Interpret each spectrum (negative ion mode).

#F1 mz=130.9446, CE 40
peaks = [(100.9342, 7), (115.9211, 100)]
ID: Likely inorganic or metal-containing ion. Confidence 0.80. Elutes at 1.5 min.

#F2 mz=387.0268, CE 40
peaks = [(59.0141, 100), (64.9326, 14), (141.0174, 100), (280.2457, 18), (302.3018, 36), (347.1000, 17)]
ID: Reads as salt cluster ion (C10H15O10Na4-). Confidence 0.85. Elutes at 1.5 min.

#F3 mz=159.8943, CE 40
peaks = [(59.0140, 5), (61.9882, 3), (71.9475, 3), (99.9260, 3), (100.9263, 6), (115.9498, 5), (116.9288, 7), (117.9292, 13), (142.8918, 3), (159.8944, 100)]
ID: Likely inorganic or metal-containing ion. Confidence 0.80. Elutes at 1.5 min.

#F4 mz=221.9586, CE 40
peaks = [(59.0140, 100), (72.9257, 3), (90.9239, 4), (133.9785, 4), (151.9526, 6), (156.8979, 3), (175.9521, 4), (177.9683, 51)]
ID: Neutral losses: CO2 to 177.9683. No formula scored well. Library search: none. Elutes at 1.5 min.

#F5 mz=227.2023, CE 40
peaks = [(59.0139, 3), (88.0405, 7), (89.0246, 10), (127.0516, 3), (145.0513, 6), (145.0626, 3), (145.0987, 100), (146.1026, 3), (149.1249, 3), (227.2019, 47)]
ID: Ion formula C14H27O2-; adduct and structure open. Much of the strong signal is not assigned to this ion. The spectrum may be mixed. Elutes at 1.5 min.

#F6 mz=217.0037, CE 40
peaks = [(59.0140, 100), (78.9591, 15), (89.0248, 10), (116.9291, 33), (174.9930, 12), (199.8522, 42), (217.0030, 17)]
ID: No formula scored well. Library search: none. The spectrum may be mixed. Elutes at 1.5 min.

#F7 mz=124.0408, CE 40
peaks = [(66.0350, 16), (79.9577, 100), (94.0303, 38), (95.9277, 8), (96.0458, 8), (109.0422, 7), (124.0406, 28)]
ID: Ion formula C6H6NO2-; adduct and structure open. A better scan would help confirm this. Elutes at 1.5 min.

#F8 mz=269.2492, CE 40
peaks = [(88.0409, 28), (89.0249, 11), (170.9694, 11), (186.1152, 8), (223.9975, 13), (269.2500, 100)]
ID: Ion formula C17H33O2-; adduct and structure open. Elutes at 1.5 min.

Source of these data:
Instrument: Thermo Q Exactive HF hybrid Orbitrap
Run details: run type: pooled QC; material: Brain cortex; chromatography: Reversed phase; Thermo Hypersil GOLD aQ (100 x 2.1mm,1.9um)
Project: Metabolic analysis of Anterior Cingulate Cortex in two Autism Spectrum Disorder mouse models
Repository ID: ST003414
